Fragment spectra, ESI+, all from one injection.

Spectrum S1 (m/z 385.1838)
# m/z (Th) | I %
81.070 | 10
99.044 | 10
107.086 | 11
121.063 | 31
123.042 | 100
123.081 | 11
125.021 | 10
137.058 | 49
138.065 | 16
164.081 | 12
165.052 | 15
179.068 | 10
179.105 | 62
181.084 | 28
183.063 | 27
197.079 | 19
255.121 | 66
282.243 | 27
Likely formula C17H30O8 ([M+Na]+, ion C17H30NaO8+). Another ion of the same compound would help confirm this. Retention 7.6 min.
Fragment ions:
  81.070 C6H9+
  99.044 C5H7O2+
  107.086 C8H11+
  121.063 C6H10NaO+
  123.042 C5H8NaO2+
  123.081 C8H11O+
  125.021 C4H6NaO3+
  137.058 C6H10NaO2+
  165.052 C7H10NaO3+
  179.068 C8H12NaO3+
  179.105 C9H16NaO2+
  181.084 C8H14NaO3+
  183.063 C7H12NaO4+
  197.079 C8H14NaO4+
  255.121 C11H20NaO5+

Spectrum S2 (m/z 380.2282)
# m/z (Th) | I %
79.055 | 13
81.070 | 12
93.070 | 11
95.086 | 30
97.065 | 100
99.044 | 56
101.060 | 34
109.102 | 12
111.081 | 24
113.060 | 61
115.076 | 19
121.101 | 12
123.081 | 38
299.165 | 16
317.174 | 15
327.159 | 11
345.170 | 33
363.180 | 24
Likely formula C17H30O8 ([M+NH4]+, ion C17H34NO8+). Retention 7.7 min.
Fragment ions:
  79.055 C6H7+
  81.070 C6H9+
  93.070 C7H9+
  95.086 C7H11+
  97.065 C6H9O+
  99.044 C5H7O2+
  101.060 C5H9O2+
  109.102 C8H13+
  111.081 C7H11O+
  113.060 C6H9O2+
  115.076 C6H11O2+
  121.101 C9H13+
  123.081 C8H11O+

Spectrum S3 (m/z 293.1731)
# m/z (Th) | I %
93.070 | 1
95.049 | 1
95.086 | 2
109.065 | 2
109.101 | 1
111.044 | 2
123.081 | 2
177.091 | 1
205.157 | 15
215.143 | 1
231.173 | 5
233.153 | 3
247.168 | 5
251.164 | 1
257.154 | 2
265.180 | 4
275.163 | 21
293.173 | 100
Likely formula C15H26O4 ([M+Na]+, ion C15H26NaO4+). Retention 7.7 min.
Fragment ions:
  93.070 C7H9+
  95.049 C6H7O+
  95.086 C7H11+
  109.065 C7H9O+
  109.101 C8H13+
  111.044 C6H7O2+
  123.081 C8H11O+
  205.157 C12H22NaO+ loss of C3H4O3
  215.143 C15H19O+ loss of H7NaO3
  231.173 C14H24NaO+ loss of CH2O3
  233.153 C15H21O2+ loss of H5NaO2
  247.168 C14H24NaO2+ loss of CH2O2
  251.164 C15H23O3+ loss of H3NaO
  275.163 C15H24NaO3+ loss of H2O
  293.173 C15H26NaO4+ precursor

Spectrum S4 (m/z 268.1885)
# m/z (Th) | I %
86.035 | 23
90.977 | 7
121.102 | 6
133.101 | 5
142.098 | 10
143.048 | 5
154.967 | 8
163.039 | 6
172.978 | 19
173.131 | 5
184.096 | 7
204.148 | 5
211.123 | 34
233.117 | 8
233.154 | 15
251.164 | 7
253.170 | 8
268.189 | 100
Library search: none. No formula scored well. Retention 7.7 min.

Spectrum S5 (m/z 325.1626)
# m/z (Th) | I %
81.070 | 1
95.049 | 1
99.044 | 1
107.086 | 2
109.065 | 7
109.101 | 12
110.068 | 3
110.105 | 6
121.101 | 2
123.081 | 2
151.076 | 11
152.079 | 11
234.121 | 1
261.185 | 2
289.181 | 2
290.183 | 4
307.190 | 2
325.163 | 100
Best ion formula, uncertain: C15H26NaO6+. Another ion of the same compound would help confirm this. Retention 7.8 min.
Fragment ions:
  81.070 C6H9+
  95.049 C6H7O+
  99.044 C5H7O2+
  107.086 C8H11+
  109.065 C7H9O+
  109.101 C8H13+
  121.101 C9H13+
  123.081 C8H11O+
  151.076 C9H11O2+
  325.163 C15H26NaO6+ precursor

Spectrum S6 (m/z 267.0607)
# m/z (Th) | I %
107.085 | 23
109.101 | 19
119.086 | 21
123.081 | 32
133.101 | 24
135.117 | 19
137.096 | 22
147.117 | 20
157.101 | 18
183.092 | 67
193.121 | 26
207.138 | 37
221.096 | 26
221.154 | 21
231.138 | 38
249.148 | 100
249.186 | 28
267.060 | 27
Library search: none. No formula scored well. Fragments with one fitting formula: 107.085 C8H11+. Retention 8.0 min.

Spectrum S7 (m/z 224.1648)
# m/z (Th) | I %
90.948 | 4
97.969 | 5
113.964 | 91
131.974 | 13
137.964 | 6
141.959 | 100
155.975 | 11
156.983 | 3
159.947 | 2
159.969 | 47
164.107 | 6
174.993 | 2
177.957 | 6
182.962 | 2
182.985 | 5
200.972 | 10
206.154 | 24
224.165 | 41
Likely formula C13H21NO2 ([M+H]+, ion C13H22NO2+). Some main peaks are unassigned, so the spectrum may be mixed. Retention 8.0 min.

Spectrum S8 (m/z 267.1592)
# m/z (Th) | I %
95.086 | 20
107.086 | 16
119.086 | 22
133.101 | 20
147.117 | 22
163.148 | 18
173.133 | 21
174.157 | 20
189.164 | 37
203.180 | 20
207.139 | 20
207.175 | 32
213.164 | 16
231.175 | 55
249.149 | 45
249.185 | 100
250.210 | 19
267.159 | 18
Composition C15H23O4+; not identified further. Retention 8.0 min.
Fragment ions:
  95.086 C7H11+
  107.086 C8H11+
  119.086 C9H11+
  133.101 C10H13+
  147.117 C11H15+
  163.148 C12H19+
  173.133 C13H17+ loss of C2H6O4
  189.164 C14H21+ loss of CH2O4
  207.139 C13H19O2+ loss of C2H4O2
  249.149 C15H21O3+ loss of H2O
  267.159 C15H23O4+ precursor

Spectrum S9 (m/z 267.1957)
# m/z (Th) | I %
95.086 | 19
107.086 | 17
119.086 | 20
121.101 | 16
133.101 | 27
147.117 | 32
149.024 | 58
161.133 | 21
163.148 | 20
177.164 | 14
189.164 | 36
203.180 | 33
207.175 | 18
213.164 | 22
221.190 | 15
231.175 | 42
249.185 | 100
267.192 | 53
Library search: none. No formula scored well. Neutral losses: H2O to 249.185, 2 H2O to 231.175, 3 H2O to 213.164, CH2O2 + H2O to 203.180. Fragments with one fitting formula: 163.148 C12H19+, 161.133 C12H17+, 147.117 C11H15+, 133.101 C10H13+, 121.101 C9H13+, 119.086 C9H11+, 107.086 C8H11+, 95.086 C7H11+. Retention 8.2 min.

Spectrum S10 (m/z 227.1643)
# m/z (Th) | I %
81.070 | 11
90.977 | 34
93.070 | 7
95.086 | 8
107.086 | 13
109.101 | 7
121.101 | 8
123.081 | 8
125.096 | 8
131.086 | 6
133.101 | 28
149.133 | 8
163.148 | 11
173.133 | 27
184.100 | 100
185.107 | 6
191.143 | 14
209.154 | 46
Likely formula C13H22O3 ([M+H]+, ion C13H23O3+). Retention 8.2 min.
Fragment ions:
  81.070 C6H9+
  93.070 C7H9+
  95.086 C7H11+
  107.086 C8H11+
  109.101 C8H13+
  121.101 C9H13+
  123.081 C8H11O+
  125.096 C8H13O+
  131.086 C10H11+ loss of C3H12O3
  133.101 C10H13+ loss of C3H10O3
  149.133 C11H17+ loss of C2H6O3
  163.148 C12H19+ loss of CH2O2 + H2O
  173.133 C13H17+ loss of 3 H2O
  191.143 C13H19O+ loss of 2 H2O
  209.154 C13H21O2+ loss of H2O

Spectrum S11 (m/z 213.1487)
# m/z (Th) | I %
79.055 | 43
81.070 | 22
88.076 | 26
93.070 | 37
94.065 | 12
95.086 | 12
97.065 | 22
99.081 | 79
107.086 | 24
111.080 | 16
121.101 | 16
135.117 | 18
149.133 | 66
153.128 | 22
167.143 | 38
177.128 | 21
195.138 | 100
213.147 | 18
Likely formula C12H20O3 ([M+H]+, ion C12H21O3+). Retention 8.3 min.
Fragment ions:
  79.055 C6H7+
  81.070 C6H9+
  93.070 C7H9+
  95.086 C7H11+
  97.065 C6H9O+
  99.081 C6H11O+
  107.086 C8H11+
  111.080 C7H11O+
  121.101 C9H13+ loss of C3H8O3
  135.117 C10H15+ loss of C2H6O3
  149.133 C11H17+ loss of CH2O2 + H2O
  153.128 C10H17O+ loss of C2H4O2
  167.143 C11H19O+ loss of CH2O2
  177.128 C12H17O+ loss of 2 H2O
  195.138 C12H19O2+ loss of H2O
  213.147 C12H21O3+ precursor

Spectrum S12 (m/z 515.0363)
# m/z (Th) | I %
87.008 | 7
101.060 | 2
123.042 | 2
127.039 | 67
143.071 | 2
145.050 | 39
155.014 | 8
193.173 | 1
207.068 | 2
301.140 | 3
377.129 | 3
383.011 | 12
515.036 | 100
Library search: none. No formula scored well. Fragments with one fitting formula: 145.050 C6H9O4+, 127.039 C6H7O3+, 87.008 C3H3O3+. Retention 8.3 min.

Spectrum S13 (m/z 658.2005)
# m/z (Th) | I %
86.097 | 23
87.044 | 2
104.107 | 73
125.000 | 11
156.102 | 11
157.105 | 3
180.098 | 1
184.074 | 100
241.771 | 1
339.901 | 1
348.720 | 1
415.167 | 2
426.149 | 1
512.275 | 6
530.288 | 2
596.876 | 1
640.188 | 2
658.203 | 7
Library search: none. No formula scored well. Fragments with one fitting formula: 156.102 C8H14NO2+, 104.107 C5H14NO+, 86.097 C5H12N+. Commonly read as 104.107 (choline), though other structures fit. Retention 8.4 min.

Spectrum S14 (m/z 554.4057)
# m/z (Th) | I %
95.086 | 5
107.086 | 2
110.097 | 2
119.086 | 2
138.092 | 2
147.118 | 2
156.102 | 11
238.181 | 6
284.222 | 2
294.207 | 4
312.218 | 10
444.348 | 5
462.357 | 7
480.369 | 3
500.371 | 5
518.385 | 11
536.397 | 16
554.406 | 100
Likely formula C31H55NO7 ([M+H]+, ion C31H56NO7+). Retention 8.4 min.
Fragment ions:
  95.086 C7H11+
  107.086 C8H11+
  110.097 C7H12N+
  119.086 C9H11+
  138.092 C8H12NO+
  147.118 C11H15+
  156.102 C8H14NO2+
  238.181 C14H24NO2+
  284.222 C16H30NO3+
  294.207 C17H28NO3+
  312.218 C17H30NO4+
  444.348 C28H46NO3+
  462.357 C28H48NO4+ loss of C3H8O3
  480.369 C28H50NO5+ loss of C3H6O2
  518.385 C31H52NO5+ loss of 2 H2O
  554.406 C31H56NO7+ precursor

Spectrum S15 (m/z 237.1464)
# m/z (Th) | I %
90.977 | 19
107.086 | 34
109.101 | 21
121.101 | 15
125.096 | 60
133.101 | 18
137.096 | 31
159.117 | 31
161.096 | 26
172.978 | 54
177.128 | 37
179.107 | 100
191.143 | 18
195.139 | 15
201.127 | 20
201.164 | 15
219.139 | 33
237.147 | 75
Likely formula C12H22O3 ([M+Na]+, ion C12H22NaO3+). Another ion of the same compound would help confirm this. Retention 8.5 min.
Fragment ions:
  107.086 C8H11+
  109.101 C8H13+
  121.101 C9H13+
  125.096 C8H13O+
  133.101 C10H13+
  137.096 C9H13O+
  159.117 C12H15+ loss of H7NaO3
  177.128 C12H17O+ loss of H5NaO2
  195.139 C12H19O2+ loss of H3NaO
  237.147 C12H22NaO3+ precursor

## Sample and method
Source given for the study: environmental samples
MS platform: Q Exactive
Sample metadata: material: surface seawater dissolved organic matter; extract: solid phase extraction (PPL); setting: pier surface seawater
Dataset: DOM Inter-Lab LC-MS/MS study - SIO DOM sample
